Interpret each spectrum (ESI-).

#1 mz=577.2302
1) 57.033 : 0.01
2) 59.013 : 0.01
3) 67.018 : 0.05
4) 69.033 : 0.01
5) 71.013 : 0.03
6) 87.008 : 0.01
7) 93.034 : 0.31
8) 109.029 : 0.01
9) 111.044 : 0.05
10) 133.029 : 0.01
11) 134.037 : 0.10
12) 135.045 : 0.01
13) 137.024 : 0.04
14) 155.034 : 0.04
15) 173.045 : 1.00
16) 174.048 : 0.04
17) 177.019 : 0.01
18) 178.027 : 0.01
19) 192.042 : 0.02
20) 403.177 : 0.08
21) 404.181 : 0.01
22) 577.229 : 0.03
Candidate ion formulas, none certain: C30H33N4O8- (score 0.11, explains 100%). Energy setting: 27.5.

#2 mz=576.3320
1) 59.013 : 0.32
2) 78.958 : 0.31
3) 80.964 : 0.04
4) 152.995 : 0.05 "C3H6O5P-"
5) 168.043 : 0.05 "C4H11NO4P-"
6) 224.069 : 0.11 "C7H15NO5P-"
7) 242.080 : 0.02
8) 277.218 : 1.00 "C18H29O2-"
9) 278.221 : 0.10
10) 502.295 : 0.84 "C25H45NO7P- (C3H6O2 lost)"
11) 503.298 : 0.14
Ion C28H51NO9P-, likely [M+CH3COO]- of C26H48NO7P; structure open. Class: Glycerophospholipids. (p = 0.85). Energy setting: 27.5.

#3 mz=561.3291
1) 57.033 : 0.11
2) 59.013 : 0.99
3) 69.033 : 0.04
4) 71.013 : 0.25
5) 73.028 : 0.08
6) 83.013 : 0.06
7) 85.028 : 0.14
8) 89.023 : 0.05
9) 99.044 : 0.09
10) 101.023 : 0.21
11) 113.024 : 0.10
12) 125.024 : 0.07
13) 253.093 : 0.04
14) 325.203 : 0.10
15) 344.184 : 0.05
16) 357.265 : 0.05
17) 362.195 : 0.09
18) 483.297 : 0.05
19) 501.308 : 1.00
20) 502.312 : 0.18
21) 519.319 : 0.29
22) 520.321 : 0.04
Candidate ion formulas, none certain: C29H45N4O7- (score 0.14, explains 92%). Losses from the precursor: C2H2O to 519.319, C2H4O2 to 501.308. Energy setting: 27.5.

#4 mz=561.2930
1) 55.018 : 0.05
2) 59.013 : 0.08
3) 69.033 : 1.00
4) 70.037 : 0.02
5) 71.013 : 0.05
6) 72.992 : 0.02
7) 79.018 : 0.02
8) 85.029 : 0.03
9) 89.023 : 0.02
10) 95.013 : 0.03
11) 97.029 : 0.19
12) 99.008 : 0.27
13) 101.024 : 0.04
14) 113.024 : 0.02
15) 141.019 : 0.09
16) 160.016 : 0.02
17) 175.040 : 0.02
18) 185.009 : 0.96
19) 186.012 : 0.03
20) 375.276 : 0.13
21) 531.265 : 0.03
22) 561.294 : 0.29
Candidate ion formulas, none certain: C28H41N4O8- (score 0.10, explains 90%). Energy setting: 27.5.

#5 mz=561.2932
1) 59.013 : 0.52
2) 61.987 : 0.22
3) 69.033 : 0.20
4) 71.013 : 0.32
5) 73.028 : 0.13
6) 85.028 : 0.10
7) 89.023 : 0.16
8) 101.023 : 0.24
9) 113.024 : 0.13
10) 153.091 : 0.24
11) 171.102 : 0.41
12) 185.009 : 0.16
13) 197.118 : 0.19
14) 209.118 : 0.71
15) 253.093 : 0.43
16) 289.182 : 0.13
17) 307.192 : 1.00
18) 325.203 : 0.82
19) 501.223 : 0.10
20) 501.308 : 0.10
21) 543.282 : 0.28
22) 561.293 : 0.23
Candidate ion formulas, none certain: C28H41N4O8- (score 0.33, explains 93%). Energy setting: 27.5.

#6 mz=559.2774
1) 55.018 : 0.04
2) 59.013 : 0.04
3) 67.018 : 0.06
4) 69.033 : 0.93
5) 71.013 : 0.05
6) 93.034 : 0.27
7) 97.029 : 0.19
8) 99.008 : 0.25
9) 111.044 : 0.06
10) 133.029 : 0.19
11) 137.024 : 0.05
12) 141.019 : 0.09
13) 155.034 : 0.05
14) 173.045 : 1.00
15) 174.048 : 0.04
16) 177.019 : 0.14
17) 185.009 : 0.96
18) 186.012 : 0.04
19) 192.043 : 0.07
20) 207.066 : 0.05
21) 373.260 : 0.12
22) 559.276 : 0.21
Candidate ion formulas, none certain: C28H39N4O8- (score 0.13, explains 97%). Energy setting: 27.5.

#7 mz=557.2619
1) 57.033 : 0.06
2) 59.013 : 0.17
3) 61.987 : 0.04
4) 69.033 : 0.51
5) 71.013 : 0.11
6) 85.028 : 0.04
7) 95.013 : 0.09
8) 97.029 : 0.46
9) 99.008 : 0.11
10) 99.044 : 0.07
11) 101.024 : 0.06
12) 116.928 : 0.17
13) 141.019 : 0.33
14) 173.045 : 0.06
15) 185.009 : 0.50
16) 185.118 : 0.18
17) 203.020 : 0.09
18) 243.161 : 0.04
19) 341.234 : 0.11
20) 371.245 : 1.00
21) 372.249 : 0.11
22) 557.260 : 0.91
Candidate ion formulas, none certain: C28H37N4O8- (score 0.12, explains 89%). Energy setting: 27.5.

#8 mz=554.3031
1) 78.958 : 0.21
2) 80.964 : 0.02
3) 152.996 : 0.03
4) 168.043 : 0.04
5) 224.069 : 0.10
6) 242.080 : 0.03
7) 279.233 : 1.00 "C18H31O2-"
8) 280.237 : 0.09
9) 504.311 : 0.77
10) 505.314 : 0.12
Probably LPC 18:2, C26H50NO7P, as [M+Cl]-. (p = 0.71). Energy setting: 27.5.

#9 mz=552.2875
1) 59.013 : 0.01
2) 78.958 : 0.08
3) 152.995 : 0.01
4) 168.042 : 0.02
5) 224.069 : 0.01
6) 242.080 : 0.03
7) 277.218 : 1.00 "C18H29O2-"
8) 278.221 : 0.09
9) 502.295 : 0.44
10) 503.299 : 0.07
Tentatively the lipid LPC 18:3 (C26H48NO7P, [M+Cl]-). (p = 0.60). Energy setting: 27.5.

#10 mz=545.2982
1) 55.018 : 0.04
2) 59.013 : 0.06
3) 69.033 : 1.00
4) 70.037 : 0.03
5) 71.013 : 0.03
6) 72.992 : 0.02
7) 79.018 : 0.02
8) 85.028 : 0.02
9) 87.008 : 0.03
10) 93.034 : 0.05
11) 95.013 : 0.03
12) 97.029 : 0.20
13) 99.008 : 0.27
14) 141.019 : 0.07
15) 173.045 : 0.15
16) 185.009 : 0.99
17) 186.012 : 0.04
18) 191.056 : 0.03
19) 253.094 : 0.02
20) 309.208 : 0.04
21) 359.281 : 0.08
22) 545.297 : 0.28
Candidate ion formulas, none certain: C28H41N4O7- (score 0.15, explains 89%). Energy setting: 27.5.

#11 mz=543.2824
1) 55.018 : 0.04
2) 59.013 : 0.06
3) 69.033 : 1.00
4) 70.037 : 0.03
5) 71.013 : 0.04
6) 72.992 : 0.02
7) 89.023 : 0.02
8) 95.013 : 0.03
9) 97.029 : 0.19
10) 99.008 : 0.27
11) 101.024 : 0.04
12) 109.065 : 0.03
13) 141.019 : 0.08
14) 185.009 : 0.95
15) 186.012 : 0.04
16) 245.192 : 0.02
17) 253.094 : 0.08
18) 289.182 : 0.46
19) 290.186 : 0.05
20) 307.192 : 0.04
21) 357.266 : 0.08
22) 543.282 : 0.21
Candidate ion formulas, none certain: C28H39N4O7- (score 0.32, explains 90%). Energy setting: 27.5.

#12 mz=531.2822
1) 59.013 : 0.44
2) 69.034 : 0.03
3) 71.013 : 0.07
4) 78.958 : 0.05
5) 85.029 : 0.03
6) 97.029 : 0.05
7) 101.024 : 0.04
8) 113.023 : 0.04
9) 119.086 : 0.03
10) 137.096 : 0.09
11) 152.995 : 0.04
12) 160.016 : 0.03
13) 165.128 : 0.03
14) 171.102 : 0.15 "C9H15O3-"
15) 173.045 : 0.03
16) 175.040 : 0.04 "C10H7O3-"
17) 247.208 : 0.03
18) 291.197 : 0.20 "C18H27O3-"
19) 292.201 : 0.03
20) 309.208 : 1.00 "C18H29O4-"
21) 310.212 : 0.10
22) 449.203 : 0.03
Tentative composition C26H43O11-. (p = 0.51). Energy setting: 27.5.

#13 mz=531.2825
1) 57.033 : 0.02
2) 59.013 : 0.39
3) 71.013 : 0.03
4) 71.049 : 0.05
5) 85.028 : 0.02
6) 89.023 : 0.01
7) 97.065 : 0.01
8) 101.023 : 0.02
9) 113.024 : 0.04
10) 121.102 : 0.03
11) 125.097 : 0.03
12) 137.096 : 0.06
13) 161.045 : 0.01
14) 171.102 : 0.12 "C9H15O3-"
15) 185.118 : 0.05 "C10H17O3-"
16) 219.139 : 0.01
17) 251.166 : 0.12 "C15H23O3-"
18) 291.197 : 0.23 "C18H27O3-"
19) 292.200 : 0.02
20) 309.208 : 1.00 "C18H29O4-"
21) 310.211 : 0.10
22) 333.208 : 0.01
Tentative composition C26H43O11-. (p = 0.51). Energy setting: 27.5.

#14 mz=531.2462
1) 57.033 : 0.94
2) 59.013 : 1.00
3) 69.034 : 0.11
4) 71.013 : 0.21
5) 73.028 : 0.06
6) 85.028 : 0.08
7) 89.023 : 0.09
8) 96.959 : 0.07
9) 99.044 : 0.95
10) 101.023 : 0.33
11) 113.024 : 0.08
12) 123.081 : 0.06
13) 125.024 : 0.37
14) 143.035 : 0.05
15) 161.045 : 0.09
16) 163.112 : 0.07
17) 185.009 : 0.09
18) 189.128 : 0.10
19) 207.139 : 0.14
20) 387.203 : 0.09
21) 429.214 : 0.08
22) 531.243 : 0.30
Candidate ion formulas, none certain: C26H35N4O8- (score 0.12, explains 97%). Energy setting: 27.5.

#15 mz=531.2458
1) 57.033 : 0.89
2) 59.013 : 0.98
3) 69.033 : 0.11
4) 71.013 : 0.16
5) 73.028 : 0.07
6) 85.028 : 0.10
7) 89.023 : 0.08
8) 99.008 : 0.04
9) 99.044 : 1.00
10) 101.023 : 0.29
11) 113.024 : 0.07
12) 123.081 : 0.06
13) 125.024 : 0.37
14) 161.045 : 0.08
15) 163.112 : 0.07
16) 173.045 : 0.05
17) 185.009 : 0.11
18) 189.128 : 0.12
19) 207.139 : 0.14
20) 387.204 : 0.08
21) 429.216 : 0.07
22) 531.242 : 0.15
Candidate ion formulas, none certain: C26H35N4O8- (score 0.11, explains 100%). Energy setting: 27.5.

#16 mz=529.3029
1) 59.013 : 0.08
2) 71.013 : 0.06
3) 85.028 : 0.01
4) 89.023 : 0.06
5) 101.023 : 0.06
6) 113.024 : 0.03
7) 119.034 : 0.01
8) 161.045 : 0.03
9) 179.056 : 0.01
10) 195.139 : 0.09 "C12H19O2-"
11) 196.144 : 0.01
12) 223.134 : 0.06 "C13H19O3-"
13) 253.093 : 0.33 "C9H17O8-"
14) 254.097 : 0.02
15) 256.132 : 0.01
16) 275.202 : 0.05 "C18H27O2-"
17) 293.213 : 1.00 "C18H29O3-"
18) 294.216 : 0.13
Tentatively the lipid MGMG 18:3;O (C27H46O10, [M-H]-). (p = 0.59). Energy setting: 27.5.

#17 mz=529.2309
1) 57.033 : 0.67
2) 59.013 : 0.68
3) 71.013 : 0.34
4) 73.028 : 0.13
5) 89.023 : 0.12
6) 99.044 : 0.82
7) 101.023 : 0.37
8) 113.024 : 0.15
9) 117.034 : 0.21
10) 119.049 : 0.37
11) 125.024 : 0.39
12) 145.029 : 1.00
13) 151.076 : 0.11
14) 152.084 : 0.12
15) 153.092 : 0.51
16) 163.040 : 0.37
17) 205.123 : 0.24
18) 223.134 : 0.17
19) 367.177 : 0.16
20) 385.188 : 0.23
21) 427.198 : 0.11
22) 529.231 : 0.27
Candidate ion formulas, none certain: C26H33N4O8- (score 0.12, explains 100%). Energy setting: 27.5.

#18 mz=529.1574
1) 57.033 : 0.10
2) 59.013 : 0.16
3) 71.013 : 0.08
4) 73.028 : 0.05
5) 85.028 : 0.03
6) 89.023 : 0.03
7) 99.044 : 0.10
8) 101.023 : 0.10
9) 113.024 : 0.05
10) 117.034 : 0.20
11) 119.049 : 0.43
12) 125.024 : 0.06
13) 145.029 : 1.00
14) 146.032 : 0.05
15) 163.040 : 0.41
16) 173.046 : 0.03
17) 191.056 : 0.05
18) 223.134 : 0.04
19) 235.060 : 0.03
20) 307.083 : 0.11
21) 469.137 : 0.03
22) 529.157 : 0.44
Candidate ion formulas, none certain: C24H25N4O10- (score 0.12, explains 97%). Energy setting: 27.5.

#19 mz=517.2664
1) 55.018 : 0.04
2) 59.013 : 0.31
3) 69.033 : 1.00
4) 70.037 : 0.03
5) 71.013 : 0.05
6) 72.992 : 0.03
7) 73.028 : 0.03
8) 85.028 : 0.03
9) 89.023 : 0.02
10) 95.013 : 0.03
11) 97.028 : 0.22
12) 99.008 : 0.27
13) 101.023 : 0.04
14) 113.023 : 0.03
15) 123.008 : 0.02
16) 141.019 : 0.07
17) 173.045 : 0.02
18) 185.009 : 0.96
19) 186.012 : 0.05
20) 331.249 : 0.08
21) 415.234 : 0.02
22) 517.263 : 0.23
Candidate ion formulas, none certain: C26H37N4O7- (score 0.08, explains 91%). Energy setting: 27.5.

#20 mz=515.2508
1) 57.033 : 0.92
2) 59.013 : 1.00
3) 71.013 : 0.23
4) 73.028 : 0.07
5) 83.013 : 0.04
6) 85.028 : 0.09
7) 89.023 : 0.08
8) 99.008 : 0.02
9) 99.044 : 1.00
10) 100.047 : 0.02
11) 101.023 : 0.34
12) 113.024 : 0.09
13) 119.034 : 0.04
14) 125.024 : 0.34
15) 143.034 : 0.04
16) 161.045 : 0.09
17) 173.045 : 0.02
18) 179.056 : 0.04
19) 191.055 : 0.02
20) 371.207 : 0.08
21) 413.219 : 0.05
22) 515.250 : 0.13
Candidate ion formulas, none certain: C26H35N4O7- (score 0.10, explains 98%). Energy setting: 27.5.

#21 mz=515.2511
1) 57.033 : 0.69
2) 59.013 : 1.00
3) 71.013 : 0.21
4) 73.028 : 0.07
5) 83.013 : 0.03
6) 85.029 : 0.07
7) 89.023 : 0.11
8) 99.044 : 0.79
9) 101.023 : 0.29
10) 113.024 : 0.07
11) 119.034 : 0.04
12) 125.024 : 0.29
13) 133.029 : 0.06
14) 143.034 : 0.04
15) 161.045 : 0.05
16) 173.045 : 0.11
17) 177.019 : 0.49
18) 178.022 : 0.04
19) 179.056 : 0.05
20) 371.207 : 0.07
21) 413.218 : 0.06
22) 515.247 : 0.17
Candidate ion formulas, none certain: C26H35N4O7- (score 0.15, explains 98%). Energy setting: 27.5.

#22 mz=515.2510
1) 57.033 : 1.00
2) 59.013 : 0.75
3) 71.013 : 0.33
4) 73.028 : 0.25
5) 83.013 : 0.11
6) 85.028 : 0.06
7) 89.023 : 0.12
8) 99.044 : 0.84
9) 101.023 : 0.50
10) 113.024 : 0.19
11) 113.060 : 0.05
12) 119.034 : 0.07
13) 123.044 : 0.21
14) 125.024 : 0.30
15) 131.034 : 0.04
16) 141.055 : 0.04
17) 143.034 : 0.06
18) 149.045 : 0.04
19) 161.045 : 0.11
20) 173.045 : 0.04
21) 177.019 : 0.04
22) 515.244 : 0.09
Candidate ion formulas, none certain: C26H35N4O7- (score 0.15, explains 100%). Energy setting: 27.5.

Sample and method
Species named by the depositors: Musa balbisiana
MS platform: Q Exactive
Project: Reference metabolome of Musa balbisiana, several tissues, redundant spectra removed
